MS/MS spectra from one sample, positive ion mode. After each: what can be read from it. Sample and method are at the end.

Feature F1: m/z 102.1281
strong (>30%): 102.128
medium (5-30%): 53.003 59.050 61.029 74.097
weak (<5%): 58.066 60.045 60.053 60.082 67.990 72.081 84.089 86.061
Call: Ion formula probably C6H16N+. Elutes at 28 s.

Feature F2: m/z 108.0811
strong (>30%): 108.081 [precursor]
medium (5-30%): 93.058 [C6H7N+•]
weak (<5%): 67.055 [C5H7+ (C2H3N lost)] 68.050 [C4H6N+ (C3H4 lost)] 79.055 [C6H7+ (CH3N lost)] 90.916
Call: Likely formula C7H9N ([M+H]+, ion C7H10N+). Elutes at 32 s.
Candidates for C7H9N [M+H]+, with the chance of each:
- 0.14 4-Methylaniline, Cc1ccc(N)cc1
- 0.11 N-Methylaniline, CNc1ccccc1
- 0.08 o-Toluidine, Cc1ccccc1N
- 0.04 3-ethylpyridine, CCc1cccnc1
- 0.63 none of these

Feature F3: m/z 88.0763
strong (>30%): 88.076 [precursor]
medium (5-30%): 70.066 [C4H8N+ (H2O lost)] 72.045 [C3H6NO+ (CH4 lost)]
weak (<5%): 72.081 72.999
Call: Likely formula C4H9NO ([M+H]+, ion C4H10NO+). Elutes at 34 s.

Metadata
Species: Homo sapiens
Acquired on: Q-Exactive MS
Study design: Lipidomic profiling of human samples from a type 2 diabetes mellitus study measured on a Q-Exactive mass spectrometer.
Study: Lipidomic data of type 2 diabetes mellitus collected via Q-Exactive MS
Tags: metabolomics
Accession: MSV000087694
